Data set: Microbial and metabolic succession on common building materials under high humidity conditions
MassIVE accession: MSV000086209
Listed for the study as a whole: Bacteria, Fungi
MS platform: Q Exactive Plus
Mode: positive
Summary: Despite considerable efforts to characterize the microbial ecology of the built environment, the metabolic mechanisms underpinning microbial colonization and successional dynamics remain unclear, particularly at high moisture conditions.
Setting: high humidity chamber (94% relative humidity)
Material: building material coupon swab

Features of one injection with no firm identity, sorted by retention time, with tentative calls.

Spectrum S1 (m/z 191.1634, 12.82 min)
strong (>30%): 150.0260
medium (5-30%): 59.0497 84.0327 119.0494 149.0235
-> Best ion formula, uncertain: C10H23O3+. The call may need more than this one scan. Some main peaks are unassigned, so the spectrum may be mixed.

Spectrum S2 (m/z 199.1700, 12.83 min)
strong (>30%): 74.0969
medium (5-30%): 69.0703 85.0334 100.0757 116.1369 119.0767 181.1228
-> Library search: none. Formula: undetermined. By mass alone: 69.0703 C5H9+.

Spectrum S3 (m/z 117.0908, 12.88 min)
strong (>30%): 59.0495 [C3H7O+ (loss of C3H6O)] 75.0264 89.0601 [C4H9O2+ (loss of C2H4)] 93.0370
-> The ion is C6H13O2+. Confidence 0.97.
